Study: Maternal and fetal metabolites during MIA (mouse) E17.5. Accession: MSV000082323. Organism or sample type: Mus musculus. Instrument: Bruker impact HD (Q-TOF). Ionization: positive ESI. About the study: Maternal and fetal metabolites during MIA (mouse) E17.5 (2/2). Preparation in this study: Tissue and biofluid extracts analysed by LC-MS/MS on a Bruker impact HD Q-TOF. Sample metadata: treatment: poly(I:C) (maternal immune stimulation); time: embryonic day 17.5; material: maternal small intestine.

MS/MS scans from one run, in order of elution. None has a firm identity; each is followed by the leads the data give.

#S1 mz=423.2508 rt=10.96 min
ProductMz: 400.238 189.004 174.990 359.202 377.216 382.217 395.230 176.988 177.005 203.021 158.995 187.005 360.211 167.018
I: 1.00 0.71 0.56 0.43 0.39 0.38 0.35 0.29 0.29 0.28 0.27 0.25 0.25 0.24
Unassigned.

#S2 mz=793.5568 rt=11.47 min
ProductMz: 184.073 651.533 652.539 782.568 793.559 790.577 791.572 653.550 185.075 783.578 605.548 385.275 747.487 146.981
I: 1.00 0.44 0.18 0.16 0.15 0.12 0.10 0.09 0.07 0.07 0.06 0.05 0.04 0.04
Composition C45H79NO8P+; not identified further. Likely class: Glycerophospholipids. The selected precursor is its M+1 isotope peak.

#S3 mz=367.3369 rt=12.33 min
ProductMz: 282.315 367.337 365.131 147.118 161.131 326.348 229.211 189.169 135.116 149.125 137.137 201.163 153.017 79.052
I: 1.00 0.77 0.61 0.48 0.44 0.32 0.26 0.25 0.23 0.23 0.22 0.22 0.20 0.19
Low-mass fragments fit 135.116 C10H15+.

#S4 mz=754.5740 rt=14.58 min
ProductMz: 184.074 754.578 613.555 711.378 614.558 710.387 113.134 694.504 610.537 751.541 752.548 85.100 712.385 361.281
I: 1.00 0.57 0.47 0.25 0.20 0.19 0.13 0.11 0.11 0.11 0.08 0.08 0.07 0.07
Best ion formula, uncertain: C43H81NO7P+. Likely class: Glycerophospholipids.
Assigned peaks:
  754.578 precursor
  613.555 C41H73O3+
  184.074 C5H15NO4P+
